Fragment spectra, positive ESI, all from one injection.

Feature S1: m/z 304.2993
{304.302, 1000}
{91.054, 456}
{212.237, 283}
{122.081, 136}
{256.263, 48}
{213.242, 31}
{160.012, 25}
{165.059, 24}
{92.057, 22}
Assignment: Small ions: 91.054 C7H7+. Commonly read as 91.054 (benzyl or tropylium), though other structures fit. Formula candidates: C21H38N+ (50% of fragment height). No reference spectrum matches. RT = 204 s

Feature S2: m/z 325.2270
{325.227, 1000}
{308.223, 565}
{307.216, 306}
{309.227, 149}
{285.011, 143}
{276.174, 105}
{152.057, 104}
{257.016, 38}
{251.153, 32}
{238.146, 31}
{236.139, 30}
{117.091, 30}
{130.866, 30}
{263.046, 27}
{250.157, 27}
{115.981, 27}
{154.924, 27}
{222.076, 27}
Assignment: Neutral losses: H2O to 307.216. Small ions: 117.091 C6H13O2+. Formula: undetermined. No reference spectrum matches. RT = 205 s

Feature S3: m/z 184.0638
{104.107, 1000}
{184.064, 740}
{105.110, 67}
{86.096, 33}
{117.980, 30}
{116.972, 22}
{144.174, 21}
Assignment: [M+H]+ of C5H13NO4S, probably choline sulfate, C[N+](C)(C)CCOS(=O)(=O)[O-]. Likely class: Organic sulfuric acids and derivatives. A better scan would help confirm this. Confidence 0.78. RT = 205 s.
Ranked candidates for C5H13NO4S [M+H]+: choline sulfate, C[N+](C)(C)CCOS(=O)(=O)[O-]: 78% | not listed: 22%
Peaks: m/z 104.107 C5H14NO+ choline | m/z 184.064 precursor

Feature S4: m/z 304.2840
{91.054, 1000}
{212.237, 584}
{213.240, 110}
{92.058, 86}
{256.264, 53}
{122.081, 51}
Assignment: C17H38NO3+; most likely C17H37NO3 as [M+H]+. No structure assigned. Confidence 0.80. RT = 209 s.
Ranked candidates: CCCCCCCCCCCCCNCC(O)C(O)CO as [M+H]+ (in silico): 14% | 2,3-dihydroxypropoxy-dodecyl-dimethylazanium, CCCCCCCCCCCC[N+](C)(C)OCC(O)CO as [M]+: 4% | not listed: 82%
Peaks: m/z 91.054 C7H7+ | m/z 122.081 C4H12NO3+ | m/z 212.237 C14H30N+ (loss of C3H8O3) | m/z 256.264 C16H34NO+ (loss of CH4O2)

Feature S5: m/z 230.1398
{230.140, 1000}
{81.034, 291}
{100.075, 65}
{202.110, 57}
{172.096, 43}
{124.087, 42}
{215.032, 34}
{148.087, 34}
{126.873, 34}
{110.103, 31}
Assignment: Tentative composition C12H16N5+. A better scan would help confirm this. RT = 211 s

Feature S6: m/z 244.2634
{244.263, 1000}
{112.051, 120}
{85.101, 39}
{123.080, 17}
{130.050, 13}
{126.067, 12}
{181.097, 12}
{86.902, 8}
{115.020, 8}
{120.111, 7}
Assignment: Small ions: 85.101 C6H13+. Formula: undetermined. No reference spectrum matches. RT = 212 s

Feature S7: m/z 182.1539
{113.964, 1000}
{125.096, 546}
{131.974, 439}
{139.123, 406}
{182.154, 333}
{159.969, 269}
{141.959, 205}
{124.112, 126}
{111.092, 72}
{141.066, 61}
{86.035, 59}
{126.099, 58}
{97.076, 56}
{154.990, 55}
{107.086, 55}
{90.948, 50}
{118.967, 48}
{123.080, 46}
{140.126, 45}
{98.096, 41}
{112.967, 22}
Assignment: C11H20NO+; most likely C11H19NO as [M+H]+. No structure assigned. Much of the strong signal is not assigned to this ion. RT = 212 s

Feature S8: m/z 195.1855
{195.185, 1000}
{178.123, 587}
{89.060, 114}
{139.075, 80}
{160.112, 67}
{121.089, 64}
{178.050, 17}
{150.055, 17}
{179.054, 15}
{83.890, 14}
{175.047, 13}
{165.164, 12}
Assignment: Formula: undetermined. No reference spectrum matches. RT = 213 s

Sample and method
Organism or sample type: Homo sapiens
Mass spectrometer: Q Exactive
Method: HILIC positive DDA Q Exactive
Aspergillus reads: present
Treatment: tobramycin
Material: sputum
Clinical group: cystic fibrosis
Extract: methanol, then water/methanol 4:1
Project: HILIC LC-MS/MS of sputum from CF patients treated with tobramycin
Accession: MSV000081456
